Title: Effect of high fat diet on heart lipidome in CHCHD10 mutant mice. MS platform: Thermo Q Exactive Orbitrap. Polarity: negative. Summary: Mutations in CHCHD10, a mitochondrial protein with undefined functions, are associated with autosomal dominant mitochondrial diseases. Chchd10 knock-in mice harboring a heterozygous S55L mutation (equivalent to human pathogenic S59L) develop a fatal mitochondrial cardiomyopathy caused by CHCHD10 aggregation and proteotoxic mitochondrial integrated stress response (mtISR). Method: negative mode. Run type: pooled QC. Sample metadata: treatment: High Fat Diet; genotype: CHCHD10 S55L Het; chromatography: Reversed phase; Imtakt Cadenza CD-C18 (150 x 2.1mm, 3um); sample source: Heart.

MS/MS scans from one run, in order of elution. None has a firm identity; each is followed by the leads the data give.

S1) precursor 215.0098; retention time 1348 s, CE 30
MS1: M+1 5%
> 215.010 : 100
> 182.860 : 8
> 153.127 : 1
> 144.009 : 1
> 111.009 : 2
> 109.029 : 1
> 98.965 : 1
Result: Reads as inorganic or metal-containing ion. Confidence 0.80.

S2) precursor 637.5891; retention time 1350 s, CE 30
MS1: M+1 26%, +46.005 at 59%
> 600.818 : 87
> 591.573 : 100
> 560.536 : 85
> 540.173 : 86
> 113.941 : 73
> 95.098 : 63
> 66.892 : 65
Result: The ion is C39H77N2O4-. A better scan would help confirm this. Some main peaks are unassigned, so the spectrum may be mixed.

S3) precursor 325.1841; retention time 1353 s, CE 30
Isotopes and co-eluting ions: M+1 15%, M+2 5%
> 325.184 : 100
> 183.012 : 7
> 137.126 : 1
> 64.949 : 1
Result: Ion C18H29O3S-, likely [M-H]- of C18H30O3S; structure open. Likely class: Benzene and substituted derivatives. Confidence 0.72.
Ranked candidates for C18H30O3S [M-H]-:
  Dodecylbenzenesulfonic acid, CCCCCCCCCCCCc1ccc(S(=O)(=O)O)cc1 0.30
  4-dodecan-3-ylbenzenesulfonic acid, CCCCCCCCCC(CC)c1ccc(S(=O)(=O)O)cc1 0.09
  2-dodecylbenzenesulfonic acid, CCCCCCCCCCCCc1ccccc1S(=O)(=O)O 0.04
  something else 0.57
Peaks:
  325.184: precursor
  183.012: C8H7O3S-

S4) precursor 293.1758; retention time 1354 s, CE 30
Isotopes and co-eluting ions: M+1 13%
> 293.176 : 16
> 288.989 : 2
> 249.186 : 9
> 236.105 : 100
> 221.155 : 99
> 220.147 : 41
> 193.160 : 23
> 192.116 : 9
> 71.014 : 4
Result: Likely CC(C)(C)C1=CC(O)(CCC(=O)O)C=C(C(C)(C)C)C1=O or a close isomer (C17H26O4, [M-H]-). Likely class: Prenol lipids. Confidence 0.82.
Ranked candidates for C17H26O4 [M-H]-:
  CC(C)(C)C1=CC(O)(CCC(=O)O)C=C(C(C)(C)C)C1=O 0.46
  something else 0.54
Peaks:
  293.176: precursor
  249.186: C16H25O2-
  236.105: C13H16O4-•
  221.155: C14H21O2-
  220.147: C14H20O2-•
  193.160: C13H21O-
  71.014: C3H3O2-

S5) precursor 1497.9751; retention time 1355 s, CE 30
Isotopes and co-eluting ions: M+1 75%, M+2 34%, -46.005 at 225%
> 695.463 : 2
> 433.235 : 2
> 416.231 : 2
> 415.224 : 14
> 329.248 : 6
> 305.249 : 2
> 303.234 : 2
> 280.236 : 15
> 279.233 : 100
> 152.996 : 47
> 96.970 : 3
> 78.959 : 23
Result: Ion formula probably C85H141O17P2-. Likely class: Glycerophospholipids. What was isolated is the M+2 isotope of that ion. Confidence 0.73.

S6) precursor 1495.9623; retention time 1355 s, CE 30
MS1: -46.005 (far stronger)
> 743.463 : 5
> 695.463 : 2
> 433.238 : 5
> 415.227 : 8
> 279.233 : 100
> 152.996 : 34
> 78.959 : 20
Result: Ion formula probably C85H141O17P2-. Likely class: Glycerophospholipids. Confidence 0.77.
Peaks:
  433.238: C28H33O4-
  415.227: C28H31O3-
  279.233: C18H31O2-
  152.996: C3H6O5P-
  78.959: O3P-

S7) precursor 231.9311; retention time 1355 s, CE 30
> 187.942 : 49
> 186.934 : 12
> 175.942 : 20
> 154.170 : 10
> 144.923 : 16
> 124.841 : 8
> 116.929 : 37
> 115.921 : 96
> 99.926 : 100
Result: Reads as inorganic or metal-containing ion. Confidence 0.80.

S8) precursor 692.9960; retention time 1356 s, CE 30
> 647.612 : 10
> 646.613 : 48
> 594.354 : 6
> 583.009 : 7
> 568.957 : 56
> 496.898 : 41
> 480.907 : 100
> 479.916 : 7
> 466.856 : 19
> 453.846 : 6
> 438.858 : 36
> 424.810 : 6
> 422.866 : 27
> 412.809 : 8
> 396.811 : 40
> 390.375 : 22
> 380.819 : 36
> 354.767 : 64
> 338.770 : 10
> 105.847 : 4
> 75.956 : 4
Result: Reads as inorganic or metal-containing ion. Confidence 0.80. The spectrum may be mixed.

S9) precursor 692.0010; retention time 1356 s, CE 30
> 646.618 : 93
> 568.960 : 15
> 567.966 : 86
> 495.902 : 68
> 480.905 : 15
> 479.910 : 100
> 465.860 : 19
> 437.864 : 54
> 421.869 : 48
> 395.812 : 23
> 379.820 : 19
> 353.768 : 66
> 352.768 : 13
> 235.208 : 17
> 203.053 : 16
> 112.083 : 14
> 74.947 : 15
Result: Reads as inorganic or metal-containing ion. Confidence 0.80. The spectrum may be mixed.

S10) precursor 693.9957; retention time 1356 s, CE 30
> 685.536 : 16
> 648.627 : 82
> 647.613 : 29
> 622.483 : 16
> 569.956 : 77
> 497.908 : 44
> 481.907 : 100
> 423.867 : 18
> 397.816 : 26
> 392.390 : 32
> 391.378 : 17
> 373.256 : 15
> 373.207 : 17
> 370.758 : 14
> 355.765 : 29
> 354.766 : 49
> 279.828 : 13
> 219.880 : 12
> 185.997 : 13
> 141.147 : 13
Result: Reads as inorganic or metal-containing ion. Confidence 0.80. The spectrum may be mixed.

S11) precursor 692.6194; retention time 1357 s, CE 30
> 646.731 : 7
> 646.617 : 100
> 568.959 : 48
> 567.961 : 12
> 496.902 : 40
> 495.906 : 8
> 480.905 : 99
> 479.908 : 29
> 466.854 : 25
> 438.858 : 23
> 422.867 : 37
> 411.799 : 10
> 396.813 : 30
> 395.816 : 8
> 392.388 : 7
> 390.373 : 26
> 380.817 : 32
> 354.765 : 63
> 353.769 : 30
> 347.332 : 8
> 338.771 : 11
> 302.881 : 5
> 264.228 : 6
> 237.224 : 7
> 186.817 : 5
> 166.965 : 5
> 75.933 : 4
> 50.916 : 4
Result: The ion is C43H82NO5-. Some main peaks are unassigned, so the spectrum may be mixed. The spectrum may be mixed.

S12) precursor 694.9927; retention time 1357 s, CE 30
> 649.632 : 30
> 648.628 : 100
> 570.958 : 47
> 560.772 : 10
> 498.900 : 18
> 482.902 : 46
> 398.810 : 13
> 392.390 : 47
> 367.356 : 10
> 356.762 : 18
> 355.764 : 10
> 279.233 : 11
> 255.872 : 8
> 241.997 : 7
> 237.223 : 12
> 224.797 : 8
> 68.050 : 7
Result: Reads as inorganic or metal-containing ion. Confidence 0.80. The spectrum may be mixed.

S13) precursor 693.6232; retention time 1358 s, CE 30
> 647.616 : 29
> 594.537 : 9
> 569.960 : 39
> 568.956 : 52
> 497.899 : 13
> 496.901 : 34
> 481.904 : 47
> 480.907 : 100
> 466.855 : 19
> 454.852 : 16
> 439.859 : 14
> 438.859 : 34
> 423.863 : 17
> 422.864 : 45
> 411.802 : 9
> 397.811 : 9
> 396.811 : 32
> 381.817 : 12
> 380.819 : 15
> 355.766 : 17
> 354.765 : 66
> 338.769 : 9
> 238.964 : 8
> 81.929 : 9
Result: The ion is C43H82NO5-. What was isolated is the M+1 isotope of that ion. The spectrum may be mixed.

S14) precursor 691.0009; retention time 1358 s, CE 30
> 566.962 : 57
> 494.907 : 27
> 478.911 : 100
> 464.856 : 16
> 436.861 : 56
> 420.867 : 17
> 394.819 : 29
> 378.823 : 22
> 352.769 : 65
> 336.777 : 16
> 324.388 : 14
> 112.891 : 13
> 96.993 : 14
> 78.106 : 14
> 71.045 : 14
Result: Reads as inorganic or metal-containing ion. Confidence 0.80.

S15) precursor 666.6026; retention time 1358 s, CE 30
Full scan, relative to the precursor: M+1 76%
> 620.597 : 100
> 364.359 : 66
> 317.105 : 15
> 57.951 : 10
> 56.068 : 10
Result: Ion formula probably C41H80NO5-. Confidence 0.71.
Peaks:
  620.597: C40H78NO3-
  364.359: C24H46NO-

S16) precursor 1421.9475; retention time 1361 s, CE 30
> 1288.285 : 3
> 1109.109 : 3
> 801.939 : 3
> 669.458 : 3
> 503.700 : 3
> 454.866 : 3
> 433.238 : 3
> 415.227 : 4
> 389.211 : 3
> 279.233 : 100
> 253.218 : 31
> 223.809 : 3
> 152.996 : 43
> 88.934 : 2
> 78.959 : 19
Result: Ion C79H139O17P2-, likely [M-H]- of C79H140O17P2; structure open. Likely class: Glycerophospholipids. Confidence 0.71.
Peaks:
  279.233: C18H31O2-
  253.218: C16H29O2-
  152.996: C3H6O5P-
  78.959: O3P-

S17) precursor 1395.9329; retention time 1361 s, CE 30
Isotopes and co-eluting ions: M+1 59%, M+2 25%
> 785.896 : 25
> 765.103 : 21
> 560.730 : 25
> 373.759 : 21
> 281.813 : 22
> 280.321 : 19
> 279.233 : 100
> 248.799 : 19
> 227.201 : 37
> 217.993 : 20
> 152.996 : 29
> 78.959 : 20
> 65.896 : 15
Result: Ion formula probably C77H137O17P2-. Confidence 0.52.
Peaks:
  279.233: C18H31O2-
  227.201: C14H27O2-
  152.996: C3H6O5P-
  78.959: O3P-

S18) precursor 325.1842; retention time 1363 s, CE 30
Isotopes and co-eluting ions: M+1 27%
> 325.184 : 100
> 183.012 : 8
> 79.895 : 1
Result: Ion formula probably C18H29O3S-. Likely class: Benzene and substituted derivatives. A better scan would help confirm this. Confidence 0.71.
Ranked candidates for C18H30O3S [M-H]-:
  Dodecylbenzenesulfonic acid, CCCCCCCCCCCCc1ccc(S(=O)(=O)O)cc1 0.20
  4-dodecan-3-ylbenzenesulfonic acid, CCCCCCCCCC(CC)c1ccc(S(=O)(=O)O)cc1 0.06
  something else 0.74
Peaks:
  325.184: precursor
  183.012: C8H7O3S-

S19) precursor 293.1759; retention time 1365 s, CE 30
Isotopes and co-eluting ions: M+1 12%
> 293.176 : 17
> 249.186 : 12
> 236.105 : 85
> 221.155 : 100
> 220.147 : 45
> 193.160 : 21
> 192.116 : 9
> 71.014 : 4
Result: Likely CC(C)(C)C1=CC(O)(CCC(=O)O)C=C(C(C)(C)C)C1=O or a close isomer (C17H26O4, [M-H]-). Likely class: Prenol lipids. Confidence 0.82.
Ranked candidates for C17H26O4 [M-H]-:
  CC(C)(C)C1=CC(O)(CCC(=O)O)C=C(C(C)(C)C)C1=O 0.46
  something else 0.54
Peaks:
  293.176: precursor
  249.186: C16H25O2-
  236.105: C13H16O4-•
  221.155: C14H21O2-
  220.147: C14H20O2-•
  193.160: C13H21O-
  71.014: C3H3O2-
